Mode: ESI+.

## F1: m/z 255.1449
70.066: 106
84.081: 45 "C5H10N+"
98.061: 106
120.080: 66 "C8H10N+"
122.094: 51
125.071: 135 "C6H9N2O+"
136.075: 39
137.044: 43
147.056: 47 "C8H7N2O+"
149.059: 42 "C9H9O2+"
154.072: 54
167.119: 259
177.055: 45
195.113: 999 "C10H15N2O2+ (loss of CH4N2O)"
196.116: 133
210.122: 53 "C10H16N3O2+ (loss of CH3NO)"
238.120: 77
Ion C11H19N4O3+, likely [M+H]+ of C11H18N4O3; structure open. This scan alone may not settle the call. Retention 0.6 min.
Ranked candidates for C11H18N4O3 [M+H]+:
NC(=O)NCCCC1NC(=O)C2CCCN2C1=O (in silico), p=0.18
other, p=0.82

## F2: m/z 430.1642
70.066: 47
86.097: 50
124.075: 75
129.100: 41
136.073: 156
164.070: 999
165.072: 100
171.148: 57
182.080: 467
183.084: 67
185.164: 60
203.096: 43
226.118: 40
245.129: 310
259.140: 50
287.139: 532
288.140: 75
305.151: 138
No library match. No confident formula. Small ions: 171.148 C9H19N2O+, 124.075 C7H10NO+. Retention 2.5 min.

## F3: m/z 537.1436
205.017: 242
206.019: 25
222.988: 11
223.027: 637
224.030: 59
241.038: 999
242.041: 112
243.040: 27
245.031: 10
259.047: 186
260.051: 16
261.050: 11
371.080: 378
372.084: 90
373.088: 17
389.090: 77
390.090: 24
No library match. Formula candidates: C26H25N4O7S+ (100% of fragment height). Retention 2.7 min.

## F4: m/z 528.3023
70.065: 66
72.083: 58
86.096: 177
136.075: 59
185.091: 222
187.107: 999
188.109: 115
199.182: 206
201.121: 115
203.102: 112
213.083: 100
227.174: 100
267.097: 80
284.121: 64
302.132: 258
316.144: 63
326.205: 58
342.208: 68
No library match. No confident formula. Small ions: 136.075 C8H10NO+, 86.096 C5H12N+, 70.065 C4H8N+. Often a marker: 86.096 (leucine or isoleucine immonium); isomers are possible. Retention 2.9 min.

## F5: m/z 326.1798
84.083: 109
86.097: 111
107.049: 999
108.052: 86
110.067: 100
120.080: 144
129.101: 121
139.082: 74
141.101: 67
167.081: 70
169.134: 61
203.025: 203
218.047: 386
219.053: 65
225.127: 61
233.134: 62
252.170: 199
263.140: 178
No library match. No confident formula. Small ions: 167.081 C8H11N2O2+, 120.080 C8H10N+, 107.049 C7H7O+. Retention 3.0 min.

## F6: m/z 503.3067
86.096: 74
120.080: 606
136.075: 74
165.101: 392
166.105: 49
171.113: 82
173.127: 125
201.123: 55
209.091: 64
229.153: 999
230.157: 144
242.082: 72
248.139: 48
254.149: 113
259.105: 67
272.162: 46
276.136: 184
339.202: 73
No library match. No confident formula. Small ions: 165.101 C9H13N2O+, 136.075 C8H10NO+, 120.080 C8H10N+, 86.096 C5H12N+. Often a marker: 120.080 (phenylalanine immonium); isomers are possible. Retention 3.2 min.

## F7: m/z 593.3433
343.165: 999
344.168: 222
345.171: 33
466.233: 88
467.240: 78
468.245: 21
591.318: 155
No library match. Formula candidates: C31H49N2O9+ (79% of fragment height). Retention 4.1 min.

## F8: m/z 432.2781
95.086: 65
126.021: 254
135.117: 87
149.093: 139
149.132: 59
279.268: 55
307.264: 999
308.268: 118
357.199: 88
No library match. No confident formula. Small ions: 149.132 C11H17+, 135.117 C10H15+. Retention 6.5 min.

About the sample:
Source: Mus musculus
Mass spectrometer: impact
Method: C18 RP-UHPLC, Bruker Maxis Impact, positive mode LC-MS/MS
